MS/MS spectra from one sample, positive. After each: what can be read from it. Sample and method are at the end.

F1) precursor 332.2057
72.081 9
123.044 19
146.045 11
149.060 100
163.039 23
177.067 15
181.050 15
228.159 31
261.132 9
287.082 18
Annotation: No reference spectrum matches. Tentative formulas, best first: C16H30NO6+ (score 0.18, explains 74%). Small ions: 146.045 C5H8NO4+, 123.044 C7H7O2+, 72.081 C4H10N+. It comes off at 150 s.

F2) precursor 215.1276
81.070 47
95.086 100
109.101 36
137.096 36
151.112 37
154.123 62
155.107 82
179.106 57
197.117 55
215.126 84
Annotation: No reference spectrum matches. No formula scored well. Neutral losses: H2O to 197.117, 2 H2O to 179.106, C2H4O2 to 155.107, CH2O2 + H2O to 151.112. Small ions: 155.107 C9H15O2+, 154.123 C9H16NO+, 151.112 C10H15O+, 137.096 C9H13O+, 109.101 C8H13+, 95.086 C7H11+, 81.070 C6H9+. It comes off at 147 s.

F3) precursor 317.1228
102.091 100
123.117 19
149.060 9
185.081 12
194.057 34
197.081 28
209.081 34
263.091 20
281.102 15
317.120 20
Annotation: Peaks explained: 263.091 C14H15O5+, 209.081 C11H13O4+, 197.081 C10H13O4+. Ion C14H21O8+, likely [M+H]+ of C14H20O8; structure open. It comes off at 132 s.

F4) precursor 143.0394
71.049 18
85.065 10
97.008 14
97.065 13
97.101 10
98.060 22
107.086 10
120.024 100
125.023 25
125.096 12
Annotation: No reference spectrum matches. No formula scored well. Small ions: 98.060 C5H8NO+, 97.065 C6H9O+, 71.049 C4H7O+. It comes off at 127 s.

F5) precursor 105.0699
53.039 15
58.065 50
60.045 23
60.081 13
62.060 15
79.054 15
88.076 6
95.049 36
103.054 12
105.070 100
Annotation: Best ion formula, uncertain: C8H9+. This scan alone may not settle the call. It comes off at 128 s.

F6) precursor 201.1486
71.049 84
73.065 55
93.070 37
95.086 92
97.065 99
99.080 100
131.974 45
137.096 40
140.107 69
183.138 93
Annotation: Peaks explained: 183.138 C11H19O2+, 99.080 C6H11O+, 97.065 C6H9O+, 95.086 C7H11+, 73.065 C4H9O+, 71.049 C4H7O+. Ion C11H21O3+, likely [M+H]+ of C11H20O3; structure open. It comes off at 145 s.

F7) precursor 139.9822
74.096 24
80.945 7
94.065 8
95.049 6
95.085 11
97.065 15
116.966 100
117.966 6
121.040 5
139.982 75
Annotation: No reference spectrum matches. No formula scored well. It comes off at 124 s.

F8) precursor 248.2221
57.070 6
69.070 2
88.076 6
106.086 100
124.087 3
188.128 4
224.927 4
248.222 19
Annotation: Fragment formulas: 106.086 C4H12NO2+, 88.076 C4H10NO+, 57.070 C4H9+. Ion C13H30NO3+, likely [M+H]+ of C13H29NO3; structure open. Likely class: Organonitrogen compounds. It comes off at 142 s.

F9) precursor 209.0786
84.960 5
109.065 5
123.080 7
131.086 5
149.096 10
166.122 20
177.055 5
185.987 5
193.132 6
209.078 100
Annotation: Best ion formula, uncertain: C9H14NaO4+. This spectrum alone may not be enough to confirm it. It comes off at 148 s.

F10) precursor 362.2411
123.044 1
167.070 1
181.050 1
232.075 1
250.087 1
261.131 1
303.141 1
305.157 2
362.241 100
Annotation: Best ion formula, uncertain: C18H33N3NaO3+. This ion alone may not settle the call. It comes off at 152 s.

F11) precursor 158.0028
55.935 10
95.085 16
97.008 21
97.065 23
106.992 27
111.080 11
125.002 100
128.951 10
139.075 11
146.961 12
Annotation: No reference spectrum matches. No formula scored well. It comes off at 123 s.

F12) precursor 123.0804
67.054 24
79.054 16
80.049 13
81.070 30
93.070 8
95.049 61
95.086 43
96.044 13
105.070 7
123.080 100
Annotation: Fragment formulas: 95.086 C7H11+, 95.049 C6H7O+, 81.070 C6H9+, 67.054 C5H7+. Ion C8H11O+, likely [M+H]+ of C8H10O; structure open. It comes off at 127 s.

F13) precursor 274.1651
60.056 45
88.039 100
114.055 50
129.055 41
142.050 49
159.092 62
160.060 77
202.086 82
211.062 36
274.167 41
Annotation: The ion is C13H24NO5+. This scan alone may not settle the call. It comes off at 155 s.

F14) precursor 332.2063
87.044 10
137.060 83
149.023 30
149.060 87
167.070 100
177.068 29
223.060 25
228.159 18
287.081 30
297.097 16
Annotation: Ion C16H30NO6+, likely [M+NH4]+ of C16H26O6; structure open. This scan alone may not settle the call. It comes off at 130 s.

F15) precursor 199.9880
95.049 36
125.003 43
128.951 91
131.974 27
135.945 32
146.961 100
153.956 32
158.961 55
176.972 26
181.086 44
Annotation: Likely iron adduct ion: FeC5H8N2O3+. It comes off at 128 s.

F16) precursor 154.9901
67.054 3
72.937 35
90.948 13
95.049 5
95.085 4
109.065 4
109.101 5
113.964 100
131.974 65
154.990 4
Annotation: Reads as inorganic or metal-containing ion. It comes off at 123 s.

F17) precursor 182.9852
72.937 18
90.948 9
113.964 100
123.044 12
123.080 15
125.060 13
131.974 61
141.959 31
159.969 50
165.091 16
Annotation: Likely iron adduct ion: FeC5H7N2O2+. This scan alone may not settle the call. It comes off at 125 s.

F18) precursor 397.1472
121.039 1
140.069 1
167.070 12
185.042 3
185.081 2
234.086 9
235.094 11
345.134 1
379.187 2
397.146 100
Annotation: [M+Na]+ of C17H26O9; a weak lead is Dihydrosyringin, COc1cc(CCCO)cc(OC)c1OC1OC(CO)C(O)C(O)C1O or something close to it. It comes off at 130 s.
Ranked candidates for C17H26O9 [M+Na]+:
Dihydrosyringin, COc1cc(CCCO)cc(OC)c1OC1OC(CO)C(O)C(O)C1O, p=0.41
none of these, p=0.59

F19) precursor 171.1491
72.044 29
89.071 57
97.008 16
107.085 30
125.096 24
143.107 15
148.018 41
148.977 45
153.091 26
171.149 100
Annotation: Best ion formula, uncertain: C9H19N2O+. This scan alone may not settle the call. It comes off at 137 s.

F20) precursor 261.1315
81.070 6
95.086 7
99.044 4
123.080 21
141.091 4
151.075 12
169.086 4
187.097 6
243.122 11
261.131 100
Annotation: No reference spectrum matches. No formula scored well. Neutral losses: H2O to 243.122. Small ions: 141.091 C8H13O2+, 123.080 C8H11O+, 99.044 C5H7O2+, 95.086 C7H11+, 81.070 C6H9+. It comes off at 135 s.

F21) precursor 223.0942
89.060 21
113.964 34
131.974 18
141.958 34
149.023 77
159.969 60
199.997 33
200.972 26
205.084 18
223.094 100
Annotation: The ion is C10H16NaO4+. This ion alone may not settle the call. Some main peaks are unassigned, so the spectrum may be mixed. It comes off at 123 s.

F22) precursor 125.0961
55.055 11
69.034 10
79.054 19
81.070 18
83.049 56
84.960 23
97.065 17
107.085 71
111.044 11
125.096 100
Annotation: Main product ions: 107.085 C8H11+, 83.049 C5H7O+, 81.070 C6H9+, 79.054 C6H7+. Ion C8H13O+, likely [M+H]+ of C8H12O; structure open. It comes off at 156 s.
Ranked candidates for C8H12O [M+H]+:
3,6-dimethylcyclohex-3-en-1-one, CC1=CCC(C)C(=O)C1, p=0.05
4,5-dimethylcyclohex-3-en-1-one, CC1=CCC(=O)CC1C, p=0.05
3-Isopropyl-2-cyclopenten-1-one, CC(C)C1=CC(=O)CC1, p=0.04
none of these, p=0.86

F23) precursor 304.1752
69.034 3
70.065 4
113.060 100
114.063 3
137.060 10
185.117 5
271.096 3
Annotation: Main product ions: 185.117 C10H17O3+, 137.060 C8H9O2+, 113.060 C6H9O2+. Likely C=C(C)C(=O)OCCOCCOCCOC(=O)C(=C)C (C14H22O6, [M+NH4]+). It comes off at 127 s.
Ranked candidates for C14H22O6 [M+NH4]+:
C=C(C)C(=O)OCCOCCOCCOC(=O)C(=C)C, p=0.74
none of these, p=0.26

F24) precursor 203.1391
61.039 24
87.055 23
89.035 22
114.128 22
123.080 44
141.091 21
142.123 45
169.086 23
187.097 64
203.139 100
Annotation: Best ion formula, uncertain: C9H19N2O3+. This scan alone may not settle the call. It comes off at 139 s.

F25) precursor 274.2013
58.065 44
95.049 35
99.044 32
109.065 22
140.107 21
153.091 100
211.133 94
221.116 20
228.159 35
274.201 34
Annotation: Best ion formula, uncertain: C14H28NO4+. This scan alone may not settle the call. It comes off at 140 s.

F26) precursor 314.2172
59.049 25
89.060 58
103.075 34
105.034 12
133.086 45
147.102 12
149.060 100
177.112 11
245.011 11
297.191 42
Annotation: Fragments: 297.191 C13H29O7+, 149.060 C9H9O2+, 133.086 C6H13O3+, 103.075 C5H11O2+, 89.060 C4H9O2+, 59.049 C3H7O+. Likely hexaethylene glycol monomethyl ether, COCCOCCOCCOCCOCCOCCO (C13H28O7, [M+NH4]+). It comes off at 152 s.
Ranked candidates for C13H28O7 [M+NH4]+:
hexaethylene glycol monomethyl ether, COCCOCCOCCOCCOCCOCCO, p=0.71
none of these, p=0.29

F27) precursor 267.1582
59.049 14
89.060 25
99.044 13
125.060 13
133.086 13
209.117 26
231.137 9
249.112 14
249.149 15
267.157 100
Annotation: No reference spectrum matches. Tentative formulas, best first: C15H23O4+ (score 0.88, explains 90%). Assuming C15H23O4+: assigned ions: 249.149 C15H21O3+, 231.137 C15H19O2+, 209.117 C12H17O3+, 125.060 C7H9O2+, 99.044 C5H7O2+, 59.049 C3H7O+. Neutral losses: H2O to 249.149, 2 H2O to 231.137. It comes off at 155 s.

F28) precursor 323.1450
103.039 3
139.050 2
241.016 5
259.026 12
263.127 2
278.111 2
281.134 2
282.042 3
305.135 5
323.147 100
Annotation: Assigned ions: 305.135 C15H22NaO5+, 103.039 C4H7O3+. Ion C15H24NaO6+, likely [M+Na]+ of C15H24O6; structure open. It comes off at 146 s.

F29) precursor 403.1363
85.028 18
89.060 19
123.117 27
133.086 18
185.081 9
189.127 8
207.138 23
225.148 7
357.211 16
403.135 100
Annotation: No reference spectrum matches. No formula scored well. Small ions: 133.086 C6H13O3+, 123.117 C9H15+, 89.060 C4H9O2+, 85.028 C4H5O2+. Commonly read as 133.086 (polyethylene glycol unit), 89.060 (polyethylene glycol unit), though other structures fit. It comes off at 133 s.

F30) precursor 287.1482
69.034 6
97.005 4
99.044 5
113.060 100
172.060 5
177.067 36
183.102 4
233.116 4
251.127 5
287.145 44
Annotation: [M+H]+ of C14H22O6; best candidate, uncertain: C=C(C)C(=O)OCCOCCOCCOC(=O)C(=C)C. This scan alone may not settle the call. It comes off at 148 s.
Ranked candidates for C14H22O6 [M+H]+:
C=C(C)C(=O)OCCOCCOCCOC(=O)C(=C)C, p=0.58
none of these, p=0.42

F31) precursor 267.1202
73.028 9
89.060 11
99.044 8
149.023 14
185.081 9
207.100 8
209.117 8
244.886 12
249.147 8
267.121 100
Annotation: Ion C12H20NaO5+, likely [M+Na]+ of C12H20O5; structure open. This scan alone may not settle the call. It comes off at 125 s.

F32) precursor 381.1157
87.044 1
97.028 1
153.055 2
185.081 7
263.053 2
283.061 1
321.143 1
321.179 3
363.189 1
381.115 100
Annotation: Best ion formula, uncertain: C16H22NaO9+. It comes off at 137 s.

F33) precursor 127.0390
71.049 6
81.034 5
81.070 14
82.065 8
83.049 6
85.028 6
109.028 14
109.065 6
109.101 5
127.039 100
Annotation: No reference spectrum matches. No formula scored well. Neutral losses: H2O to 109.028, C2H2O to 85.028, CO2 to 83.049, CH2O2 to 81.034. Small ions: 109.028 C6H5O2+, 85.028 C4H5O2+, 83.049 C5H7O+, 81.034 C5H5O+, 71.049 C4H7O+. It comes off at 141 s.

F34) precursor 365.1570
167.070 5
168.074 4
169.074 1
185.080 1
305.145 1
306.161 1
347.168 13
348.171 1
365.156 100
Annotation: Best ion formula, uncertain: C14H30KO8+. This ion alone may not settle the call. It comes off at 133 s.

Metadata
Source given for the study: built environment
MS platform: Q Exactive
Surface location: stair_handrail
Method: C18 positive ESI Q Exactive Plus
Material: metal surface swab
Extract: 50% ethanol
Setting: teaching building
Study: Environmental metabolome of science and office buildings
Tags: built environment
